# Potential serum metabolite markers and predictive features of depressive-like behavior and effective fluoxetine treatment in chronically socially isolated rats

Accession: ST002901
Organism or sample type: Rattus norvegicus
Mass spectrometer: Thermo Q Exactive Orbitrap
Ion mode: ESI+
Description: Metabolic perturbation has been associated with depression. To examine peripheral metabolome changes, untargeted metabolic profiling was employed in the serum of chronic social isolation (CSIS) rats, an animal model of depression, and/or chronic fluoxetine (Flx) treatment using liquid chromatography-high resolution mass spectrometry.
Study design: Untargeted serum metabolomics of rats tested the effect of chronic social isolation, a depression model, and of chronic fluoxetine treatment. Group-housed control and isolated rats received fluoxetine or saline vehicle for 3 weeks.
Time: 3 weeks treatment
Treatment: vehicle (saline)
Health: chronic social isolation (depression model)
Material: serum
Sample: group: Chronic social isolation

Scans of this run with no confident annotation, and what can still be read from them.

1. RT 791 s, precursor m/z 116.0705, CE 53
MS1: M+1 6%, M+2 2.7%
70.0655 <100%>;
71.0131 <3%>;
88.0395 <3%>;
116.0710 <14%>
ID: C5H10NO2+; most likely C5H9NO2 as [M+H]+. No structure assigned.
Possible structures for C5H9NO2 [M+H]+ (probability): Proline, O=C(O)C1CCCN1: 34%; Allylglycine, C=CCC(N)C(=O)O: 3%; none of these: 63%

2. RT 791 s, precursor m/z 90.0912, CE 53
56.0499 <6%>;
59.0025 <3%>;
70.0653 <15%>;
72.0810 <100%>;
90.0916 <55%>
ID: Peaks explained: 72.0810 C4H10N+, 56.0499 C3H6N+. Tentatively Dimethylethanolamine, CN(C)CCO (C4H11NO, [M+H]+). Likely class: Organonitrogen compounds. The spectrum may be mixed.
Possible structures for C4H11NO [M+H]+ (probability): Dimethylethanolamine, CN(C)CCO: 58%; none of these: 42%

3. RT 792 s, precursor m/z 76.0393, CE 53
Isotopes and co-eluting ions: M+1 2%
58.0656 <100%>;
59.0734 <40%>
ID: The ion is C2H6NO2+. Much of the strong signal is not assigned to this ion.

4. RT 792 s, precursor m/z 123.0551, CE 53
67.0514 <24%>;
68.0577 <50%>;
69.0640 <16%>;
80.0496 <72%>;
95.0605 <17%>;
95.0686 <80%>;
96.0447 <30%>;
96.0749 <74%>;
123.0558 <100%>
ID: Main product ions: 96.0447 C5H6NO+, 95.0605 C5H7N2+, 80.0496 C5H6N+. The ion is C6H7N2O+. The spectrum may be mixed.

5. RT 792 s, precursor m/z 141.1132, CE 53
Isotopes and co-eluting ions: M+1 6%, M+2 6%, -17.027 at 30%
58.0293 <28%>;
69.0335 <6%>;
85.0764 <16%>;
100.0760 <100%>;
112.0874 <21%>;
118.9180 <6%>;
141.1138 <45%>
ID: Peaks explained: 112.0874 C5H10N3+, 85.0764 C4H9N2+. The ion is C6H13N4+. Much of the strong signal is not assigned to this ion.

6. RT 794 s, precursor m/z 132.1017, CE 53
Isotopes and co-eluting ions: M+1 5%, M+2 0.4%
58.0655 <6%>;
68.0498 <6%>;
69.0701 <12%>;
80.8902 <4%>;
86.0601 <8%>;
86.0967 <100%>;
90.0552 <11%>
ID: Fragment formulas: 90.0552 C3H8NO2+, 86.0967 C5H12N+, 69.0701 C5H9+. [M+H]+ of C6H13NO2; a weak lead is Leucine, CC(C)CC(N)C(=O)O or something close to it. Likely class: Carboxylic acids and derivatives.
Possible structures for C6H13NO2 [M+H]+ (probability): Leucine, CC(C)CC(N)C(=O)O: 54%; Isoleucine, CCC(C)C(N)C(=O)O: 6%; none of these: 40%

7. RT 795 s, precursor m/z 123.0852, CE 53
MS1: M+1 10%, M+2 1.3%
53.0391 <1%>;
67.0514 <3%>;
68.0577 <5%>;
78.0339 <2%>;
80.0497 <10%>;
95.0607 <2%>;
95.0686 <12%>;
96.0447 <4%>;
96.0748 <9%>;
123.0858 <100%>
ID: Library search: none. Formula: undetermined. Losses from the precursor: HCN to 96.0748.

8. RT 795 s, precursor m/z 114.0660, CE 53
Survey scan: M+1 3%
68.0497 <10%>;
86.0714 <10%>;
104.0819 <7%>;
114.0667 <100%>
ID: C4H8N3O+; most likely C4H7N3O as [M+H]+. No structure assigned.

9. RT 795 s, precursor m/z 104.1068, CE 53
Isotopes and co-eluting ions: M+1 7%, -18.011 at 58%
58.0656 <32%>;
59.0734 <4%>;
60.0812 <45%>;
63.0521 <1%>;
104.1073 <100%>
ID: Assigned ions: 60.0812 C3H10N+, 58.0656 C3H8N+. Tentatively Choline, C[N+](C)(C)CCO (C5H14NO, [M]+).
Possible structures for C5H14NO [M]+ (probability): Choline, C[N+](C)(C)CCO: 67%; none of these: 33%

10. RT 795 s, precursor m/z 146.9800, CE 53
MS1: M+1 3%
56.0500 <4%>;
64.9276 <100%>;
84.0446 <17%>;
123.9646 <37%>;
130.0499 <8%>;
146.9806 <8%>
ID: Likely inorganic or metal-containing ion. This scan alone may not settle the call.

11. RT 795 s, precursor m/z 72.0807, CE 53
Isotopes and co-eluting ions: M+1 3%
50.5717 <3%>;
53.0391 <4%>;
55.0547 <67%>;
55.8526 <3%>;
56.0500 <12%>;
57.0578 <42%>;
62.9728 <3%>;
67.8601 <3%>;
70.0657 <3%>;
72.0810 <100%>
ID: Peaks explained: 56.0500 C3H6N+, 55.0547 C4H7+. C4H10N+; most likely C4H9N as [M+H]+. No structure assigned.
Possible structures (probability): Pyrrolidine, C1CCNC1 as [M+H]+: 24%; 1-amino-2-methylpropan-2-ol, CC(C)(O)CN as [M+H-H2O]+: 5%; none of these: 71%

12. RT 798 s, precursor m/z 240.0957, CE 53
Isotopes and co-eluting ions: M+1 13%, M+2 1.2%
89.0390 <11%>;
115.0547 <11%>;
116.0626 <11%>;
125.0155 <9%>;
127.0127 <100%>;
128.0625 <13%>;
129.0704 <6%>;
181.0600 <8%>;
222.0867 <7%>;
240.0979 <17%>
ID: The ion is C13H17ClNO+. The selected precursor is its M+2 isotope peak.

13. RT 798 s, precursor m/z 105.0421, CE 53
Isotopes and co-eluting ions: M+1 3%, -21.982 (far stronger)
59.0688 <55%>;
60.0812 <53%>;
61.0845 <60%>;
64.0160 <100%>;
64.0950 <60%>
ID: Tentative composition C4H6N2Na+.

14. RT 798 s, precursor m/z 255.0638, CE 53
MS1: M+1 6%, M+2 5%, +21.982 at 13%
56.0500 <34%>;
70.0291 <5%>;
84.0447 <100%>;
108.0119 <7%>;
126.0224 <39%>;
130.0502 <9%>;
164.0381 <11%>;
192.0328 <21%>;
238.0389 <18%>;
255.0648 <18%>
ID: Assigned ions: 126.0224 C2H8NO3S+, 84.0447 C4H6NO+, 56.0500 C3H6N+. [M+H]+ of C7H14N2O6S, probably Glutaurine, NC(CCC(=O)NCCS(=O)(=O)O)C(=O)O. Likely class: Carboxylic acids and derivatives.
Possible structures for C7H14N2O6S [M+H]+ (probability): Glutaurine, NC(CCC(=O)NCCS(=O)(=O)O)C(=O)O: 77%; 5-amino-5-oxo-2-(2-sulfoethylamino)pentanoic acid, NC(=O)CCC(NCCS(=O)(=O)O)C(=O)O: 5%; none of these: 18%

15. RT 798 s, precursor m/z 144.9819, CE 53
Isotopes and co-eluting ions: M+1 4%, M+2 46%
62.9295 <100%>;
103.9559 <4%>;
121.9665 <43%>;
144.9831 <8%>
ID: Likely inorganic or metal-containing ion.

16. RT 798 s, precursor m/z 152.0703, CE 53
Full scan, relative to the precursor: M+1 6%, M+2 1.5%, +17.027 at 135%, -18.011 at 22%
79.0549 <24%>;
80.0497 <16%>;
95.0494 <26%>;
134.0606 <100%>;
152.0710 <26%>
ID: Assigned ions: 134.0606 C8H8NO+, 95.0494 C6H7O+, 80.0497 C5H6N+, 79.0549 C6H7+. The ion is C8H10NO2+.
Possible structures (probability): pyridoxine, Cc1ncc(CO)c(CO)c1O as [M+H-H2O]+: 30%; 4-Aminophenylacetic acid, Nc1ccc(CC(=O)O)cc1 as [M+H]+: 4%; none of these: 66%

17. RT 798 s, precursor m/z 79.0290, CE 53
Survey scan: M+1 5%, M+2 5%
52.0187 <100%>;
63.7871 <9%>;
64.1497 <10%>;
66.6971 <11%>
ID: C4H3N2+; most likely C4H2N2 as [M+H]+. No structure assigned. This scan alone may not settle the call.
Possible structures for C4H2N2 [M+H]+ (probability): fumaronitrile, N#CC=CC#N: 10%; none of these: 90%

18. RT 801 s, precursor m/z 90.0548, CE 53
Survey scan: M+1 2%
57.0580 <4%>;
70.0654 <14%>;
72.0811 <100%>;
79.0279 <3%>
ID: Tentative composition C3H8NO2+. Much of the strong signal is not assigned to this ion.

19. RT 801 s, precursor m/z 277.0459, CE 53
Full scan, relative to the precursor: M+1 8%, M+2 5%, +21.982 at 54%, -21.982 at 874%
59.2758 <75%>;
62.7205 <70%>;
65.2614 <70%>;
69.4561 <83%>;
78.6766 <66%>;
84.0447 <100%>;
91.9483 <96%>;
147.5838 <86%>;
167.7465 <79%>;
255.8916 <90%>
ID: Tentative composition C7H14N2NaO6S+. Another ion of the same compound would help confirm this. Much of the strong signal is not assigned to this ion.

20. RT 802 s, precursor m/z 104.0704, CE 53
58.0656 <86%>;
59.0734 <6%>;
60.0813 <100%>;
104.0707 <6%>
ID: Main product ions: 60.0813 C3H10N+, 58.0656 C3H8N+. C4H10NO2+; most likely C4H9NO2 as [M+H]+. No structure assigned. The spectrum may be mixed.

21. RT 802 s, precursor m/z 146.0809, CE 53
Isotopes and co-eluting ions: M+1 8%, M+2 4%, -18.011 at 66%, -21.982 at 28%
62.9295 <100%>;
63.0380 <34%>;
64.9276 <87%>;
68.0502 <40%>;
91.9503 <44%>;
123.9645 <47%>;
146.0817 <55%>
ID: The ion is C6H12NO3+. This scan alone may not settle the call. Much of the strong signal is not assigned to this ion.

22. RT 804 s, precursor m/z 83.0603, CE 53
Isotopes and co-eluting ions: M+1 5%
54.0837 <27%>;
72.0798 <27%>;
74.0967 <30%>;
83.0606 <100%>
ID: Tentative composition C4H7N2+.

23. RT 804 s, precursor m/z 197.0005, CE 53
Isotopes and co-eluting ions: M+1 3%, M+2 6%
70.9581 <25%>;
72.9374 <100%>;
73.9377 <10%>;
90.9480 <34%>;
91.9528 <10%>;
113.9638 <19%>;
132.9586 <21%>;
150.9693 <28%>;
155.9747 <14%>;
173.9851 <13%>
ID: Likely inorganic or metal-containing ion.

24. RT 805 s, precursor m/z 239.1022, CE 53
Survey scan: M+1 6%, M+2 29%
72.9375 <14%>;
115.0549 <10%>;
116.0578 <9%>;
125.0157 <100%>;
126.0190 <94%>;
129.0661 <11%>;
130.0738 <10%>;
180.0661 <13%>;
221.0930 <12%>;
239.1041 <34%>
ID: The ion is C13H17ClNO+. The selected precursor is its M+1 isotope peak.

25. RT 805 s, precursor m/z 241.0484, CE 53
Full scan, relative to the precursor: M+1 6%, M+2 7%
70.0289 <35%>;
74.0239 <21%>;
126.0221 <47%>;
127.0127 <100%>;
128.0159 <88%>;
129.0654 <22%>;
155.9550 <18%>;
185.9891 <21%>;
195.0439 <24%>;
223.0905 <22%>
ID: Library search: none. Formula: undetermined. Losses from the precursor: CH2O2 to 195.0439.

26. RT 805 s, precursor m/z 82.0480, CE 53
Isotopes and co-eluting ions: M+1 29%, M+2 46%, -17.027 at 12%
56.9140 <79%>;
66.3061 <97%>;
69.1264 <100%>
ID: The ion is C4H5N2+. The selected precursor is its M+1 isotope peak.

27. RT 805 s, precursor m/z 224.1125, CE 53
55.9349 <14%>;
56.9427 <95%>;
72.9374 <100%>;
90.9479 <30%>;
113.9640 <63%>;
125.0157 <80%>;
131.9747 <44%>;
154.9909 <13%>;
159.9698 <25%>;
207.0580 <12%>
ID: Tentative composition C8H18NO6+. Another ion of the same compound would help confirm this. Much of the strong signal is not assigned to this ion. The spectrum may be mixed.

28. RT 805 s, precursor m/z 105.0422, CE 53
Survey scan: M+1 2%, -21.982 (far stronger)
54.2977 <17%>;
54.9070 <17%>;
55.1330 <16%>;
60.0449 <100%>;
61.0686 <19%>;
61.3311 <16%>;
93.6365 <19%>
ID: Tentative composition C4H6N2Na+. Another ion of the same compound would help confirm this. Much of the strong signal is not assigned to this ion.

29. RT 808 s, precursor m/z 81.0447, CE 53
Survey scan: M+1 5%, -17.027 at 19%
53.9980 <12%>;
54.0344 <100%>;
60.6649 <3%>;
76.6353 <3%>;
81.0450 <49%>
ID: C4H5N2+; most likely C4H4N2 as [M+H]+. No structure assigned.
Possible structures for C4H4N2 [M+H]+ (probability): Pyrimidine, c1cncnc1: 29%; Pyridazine, c1ccnnc1: 7%; Pyrazine, c1cnccn1: 7%; none of these: 57%

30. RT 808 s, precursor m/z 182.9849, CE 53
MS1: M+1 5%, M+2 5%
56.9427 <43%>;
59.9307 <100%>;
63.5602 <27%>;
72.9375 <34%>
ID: Likely inorganic or metal-containing ion. This scan alone may not settle the call.
